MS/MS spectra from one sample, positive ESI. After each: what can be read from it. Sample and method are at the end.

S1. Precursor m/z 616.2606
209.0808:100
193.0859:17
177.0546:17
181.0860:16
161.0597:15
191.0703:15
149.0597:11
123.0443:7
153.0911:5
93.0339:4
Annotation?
Tentatively COc1cc(C=CCO)cc(OC)c1OC(CO)C(O)c1cc(OC)c(OC2OC(CO)C(O)C(O)C2O)c(OC)c1 or a related isomer (C28H38O14, [M+NH4]+). Class: Lignan glycosides. Estimated probability 0.52. It comes off at 4.2 min.
Candidates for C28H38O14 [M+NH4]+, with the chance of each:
  0.11 COc1cc(C=CCO)cc(OC)c1OC(CO)C(O)c1cc(OC)c(OC2OC(CO)C(O)C(O)C2O)c(OC)c1
  0.09 COc1cc(C(O)C(COC2OC(CO)C(O)C(O)C2O)Oc2c(OC)cc(C=CCO)cc2OC)cc(OC)c1O
  0.04 COc1cc(C(O)C(CO)Oc2c(OC)cc(C=CCOC3OC(CO)C(O)C(O)C3O)cc2OC)cc(OC)c1O
  0.03 COc1cc(C(O)C(COC2C(O)OC(CO)C(O)C2O)Oc2c(OC)cc(C=CCO)cc2OC)cc(OC)c1O
  0.73 other
Fragment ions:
  m/z 123.0443 C7H7O2+
  m/z 149.0597 C9H9O2+
  m/z 153.0911 C9H13O2+
  m/z 161.0597 C10H9O2+
  m/z 177.0546 C10H9O3+
  m/z 181.0860 C10H13O3+
  m/z 191.0703 C11H11O3+
  m/z 193.0859 C11H13O3+
  m/z 209.0808 C11H13O4+

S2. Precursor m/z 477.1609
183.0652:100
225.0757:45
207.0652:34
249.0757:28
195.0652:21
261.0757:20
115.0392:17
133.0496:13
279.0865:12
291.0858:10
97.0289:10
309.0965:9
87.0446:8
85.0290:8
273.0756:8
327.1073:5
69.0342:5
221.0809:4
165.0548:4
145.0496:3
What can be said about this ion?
Tentatively COc1cc(OC2OC(COC3OCC(O)(CO)C3O)C(O)C(O)C2O)cc(O)c1C(C)=O or a related isomer (C20H28O13, [M+H]+). Class: Organooxygen compounds. Estimated probability 0.52. It comes off at 4.3 min.
Fragment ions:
  m/z 69.0342 C4H5O+
  m/z 85.0290 C4H5O2+
  m/z 87.0446 C4H7O2+
  m/z 97.0289 C5H5O2+
  m/z 115.0392 C5H7O3+
  m/z 133.0496 C5H9O4+
  m/z 183.0652 C9H11O4+
  m/z 195.0652 C10H11O4+
  m/z 207.0652 C11H11O4+
  m/z 221.0809 C12H13O4+
  m/z 225.0757 C11H13O5+
  m/z 249.0757 C13H13O5+
  m/z 261.0757 C14H13O5+
  m/z 279.0865 C14H15O6+
  m/z 309.0965 C15H17O7+
  m/z 327.1073 C15H19O8+

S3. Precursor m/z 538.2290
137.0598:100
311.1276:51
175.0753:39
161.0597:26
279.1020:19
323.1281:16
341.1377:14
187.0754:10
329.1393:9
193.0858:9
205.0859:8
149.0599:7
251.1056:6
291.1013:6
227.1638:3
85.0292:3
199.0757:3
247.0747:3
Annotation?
Tentatively COc1cc(C2Oc3c(OC)cc(C=CCO)cc3C2COC2OC(CO)C(O)C(O)C2O)ccc1O or a related isomer (C26H32O11, [M+NH4]+). Class: 2-arylbenzofuran flavonoids. Estimated probability 0.51. It comes off at 4.2 min.
Candidates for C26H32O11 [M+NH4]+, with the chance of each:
  0.30 Dehydrodiconiferyl alcohol 4-O-beta-D-glucopyranoside, COc1cc(C2Oc3c(OC)cc(C=CCO)cc3C2CO)ccc1OC1OC(CO)C(O)C(O)C1O
  0.05 COc1cc(C2Oc3c(OC)cc(C=CCO)cc3C2COC2OC(CO)C(O)C(O)C2O)ccc1O
  0.05 COc1cc(C2Oc3c(OC)cc(C=CCOC4OC(CO)C(O)C(O)C4O)cc3C2CO)ccc1O
  0.60 other
Fragment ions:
  m/z 137.0598 C8H9O2+
  m/z 149.0599 C9H9O2+
  m/z 161.0597 C10H9O2+
  m/z 175.0753 C11H11O2+
  m/z 187.0754 C12H11O2+
  m/z 193.0858 C11H13O3+
  m/z 205.0859 C12H13O3+
  m/z 279.1020 C18H15O3+
  m/z 291.1013 C19H15O3+
  m/z 311.1276 C19H19O4+
  m/z 329.1393 C19H21O5+
  m/z 341.1377 C20H21O5+

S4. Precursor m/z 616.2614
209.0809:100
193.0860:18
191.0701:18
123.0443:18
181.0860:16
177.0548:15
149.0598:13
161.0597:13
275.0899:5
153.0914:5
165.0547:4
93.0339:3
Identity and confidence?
Tentatively COc1cc(C=CCO)cc(OC)c1OC(CO)C(O)c1cc(OC)c(OC2OC(CO)C(O)C(O)C2O)c(OC)c1 or a related isomer (C28H38O14, [M+NH4]+). Class: Lignan glycosides. Estimated probability 0.52. It comes off at 4.2 min.
Candidates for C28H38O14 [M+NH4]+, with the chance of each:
  0.11 COc1cc(C=CCO)cc(OC)c1OC(CO)C(O)c1cc(OC)c(OC2OC(CO)C(O)C(O)C2O)c(OC)c1
  0.09 COc1cc(C(O)C(COC2OC(CO)C(O)C(O)C2O)Oc2c(OC)cc(C=CCO)cc2OC)cc(OC)c1O
  0.04 COc1cc(C(O)C(CO)Oc2c(OC)cc(C=CCOC3OC(CO)C(O)C(O)C3O)cc2OC)cc(OC)c1O
  0.03 COc1cc(C(O)C(COC2C(O)OC(CO)C(O)C2O)Oc2c(OC)cc(C=CCO)cc2OC)cc(OC)c1O
  0.73 other
Fragment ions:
  m/z 123.0443 C7H7O2+
  m/z 149.0598 C9H9O2+
  m/z 153.0914 C9H13O2+
  m/z 161.0597 C10H9O2+
  m/z 165.0547 C9H9O3+
  m/z 177.0548 C10H9O3+
  m/z 181.0860 C10H13O3+
  m/z 191.0701 C11H11O3+
  m/z 193.0860 C11H13O3+
  m/z 209.0809 C11H13O4+

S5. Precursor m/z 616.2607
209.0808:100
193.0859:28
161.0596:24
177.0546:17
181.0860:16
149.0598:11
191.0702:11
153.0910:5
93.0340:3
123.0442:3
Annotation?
Tentatively COc1cc(C=CCO)cc(OC)c1OC(CO)C(O)c1cc(OC)c(OC2OC(CO)C(O)C(O)C2O)c(OC)c1 or a related isomer (C28H38O14, [M+NH4]+). Class: Lignan glycosides. Estimated probability 0.52. It comes off at 4.3 min.
Candidates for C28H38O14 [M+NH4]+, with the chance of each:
  0.11 COc1cc(C=CCO)cc(OC)c1OC(CO)C(O)c1cc(OC)c(OC2OC(CO)C(O)C(O)C2O)c(OC)c1
  0.09 COc1cc(C(O)C(COC2OC(CO)C(O)C(O)C2O)Oc2c(OC)cc(C=CCO)cc2OC)cc(OC)c1O
  0.04 COc1cc(C(O)C(CO)Oc2c(OC)cc(C=CCOC3OC(CO)C(O)C(O)C3O)cc2OC)cc(OC)c1O
  0.03 COc1cc(C(O)C(COC2C(O)OC(CO)C(O)C2O)Oc2c(OC)cc(C=CCO)cc2OC)cc(OC)c1O
  0.73 other
Fragment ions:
  m/z 149.0598 C9H9O2+
  m/z 153.0910 C9H13O2+
  m/z 161.0596 C10H9O2+
  m/z 177.0546 C10H9O3+
  m/z 181.0860 C10H13O3+
  m/z 191.0702 C11H11O3+
  m/z 193.0859 C11H13O3+
  m/z 209.0808 C11H13O4+

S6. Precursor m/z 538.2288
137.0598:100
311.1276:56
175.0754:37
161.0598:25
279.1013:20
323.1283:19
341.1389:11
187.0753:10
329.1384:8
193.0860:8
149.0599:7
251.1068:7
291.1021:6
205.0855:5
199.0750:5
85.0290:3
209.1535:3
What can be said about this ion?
Tentatively COc1cc(C2Oc3c(OC)cc(C=CCO)cc3C2COC2OC(CO)C(O)C(O)C2O)ccc1O or a related isomer (C26H32O11, [M+NH4]+). Class: 2-arylbenzofuran flavonoids. Estimated probability 0.51. It comes off at 4.2 min.
Candidates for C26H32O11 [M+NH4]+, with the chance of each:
  0.30 Dehydrodiconiferyl alcohol 4-O-beta-D-glucopyranoside, COc1cc(C2Oc3c(OC)cc(C=CCO)cc3C2CO)ccc1OC1OC(CO)C(O)C(O)C1O
  0.05 COc1cc(C2Oc3c(OC)cc(C=CCO)cc3C2COC2OC(CO)C(O)C(O)C2O)ccc1O
  0.05 COc1cc(C2Oc3c(OC)cc(C=CCOC4OC(CO)C(O)C(O)C4O)cc3C2CO)ccc1O
  0.60 other
Fragment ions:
  m/z 137.0598 C8H9O2+
  m/z 149.0599 C9H9O2+
  m/z 161.0598 C10H9O2+
  m/z 175.0754 C11H11O2+
  m/z 187.0753 C12H11O2+
  m/z 193.0860 C11H13O3+
  m/z 199.0750 C13H11O2+
  m/z 205.0855 C12H13O3+
  m/z 251.1068 C17H15O2+
  m/z 279.1013 C18H15O3+
  m/z 291.1021 C19H15O3+
  m/z 311.1276 C19H19O4+
  m/z 329.1384 C19H21O5+
  m/z 341.1389 C20H21O5+

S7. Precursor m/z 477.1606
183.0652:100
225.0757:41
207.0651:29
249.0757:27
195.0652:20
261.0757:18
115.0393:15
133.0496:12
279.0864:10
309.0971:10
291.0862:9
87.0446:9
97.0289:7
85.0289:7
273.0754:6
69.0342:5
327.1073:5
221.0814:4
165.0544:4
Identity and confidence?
Tentatively COc1cc(OC2OC(COC3OCC(O)(CO)C3O)C(O)C(O)C2O)cc(O)c1C(C)=O or a related isomer (C20H28O13, [M+H]+). Class: Organooxygen compounds. Estimated probability 0.52. It comes off at 4.3 min.
Fragment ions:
  m/z 69.0342 C4H5O+
  m/z 85.0289 C4H5O2+
  m/z 87.0446 C4H7O2+
  m/z 97.0289 C5H5O2+
  m/z 115.0393 C5H7O3+
  m/z 133.0496 C5H9O4+
  m/z 183.0652 C9H11O4+
  m/z 195.0652 C10H11O4+
  m/z 207.0651 C11H11O4+
  m/z 225.0757 C11H13O5+
  m/z 249.0757 C13H13O5+
  m/z 261.0757 C14H13O5+
  m/z 279.0864 C14H15O6+
  m/z 309.0971 C15H17O7+
  m/z 327.1073 C15H19O8+

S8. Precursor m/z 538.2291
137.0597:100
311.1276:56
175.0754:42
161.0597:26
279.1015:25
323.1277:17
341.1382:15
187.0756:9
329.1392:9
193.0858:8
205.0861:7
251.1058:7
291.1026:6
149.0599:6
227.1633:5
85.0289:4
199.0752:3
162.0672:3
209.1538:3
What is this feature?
Tentatively COc1cc(C2Oc3c(OC)cc(C=CCO)cc3C2COC2OC(CO)C(O)C(O)C2O)ccc1O or a related isomer (C26H32O11, [M+NH4]+). Class: 2-arylbenzofuran flavonoids. Estimated probability 0.51. It comes off at 4.2 min.
Candidates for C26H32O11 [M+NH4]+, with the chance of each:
  0.30 Dehydrodiconiferyl alcohol 4-O-beta-D-glucopyranoside, COc1cc(C2Oc3c(OC)cc(C=CCO)cc3C2CO)ccc1OC1OC(CO)C(O)C(O)C1O
  0.05 COc1cc(C2Oc3c(OC)cc(C=CCO)cc3C2COC2OC(CO)C(O)C(O)C2O)ccc1O
  0.05 COc1cc(C2Oc3c(OC)cc(C=CCOC4OC(CO)C(O)C(O)C4O)cc3C2CO)ccc1O
  0.60 other
Fragment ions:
  m/z 85.0289 C4H5O2+
  m/z 137.0597 C8H9O2+
  m/z 149.0599 C9H9O2+
  m/z 161.0597 C10H9O2+
  m/z 175.0754 C11H11O2+
  m/z 187.0756 C12H11O2+
  m/z 193.0858 C11H13O3+
  m/z 205.0861 C12H13O3+
  m/z 279.1015 C18H15O3+
  m/z 291.1026 C19H15O3+
  m/z 311.1276 C19H19O4+
  m/z 329.1392 C19H21O5+
  m/z 341.1382 C20H21O5+

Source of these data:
Sample origin: Squamellaria kajewskii
Mass spectrometer: Orbitrap Fusion
Sample: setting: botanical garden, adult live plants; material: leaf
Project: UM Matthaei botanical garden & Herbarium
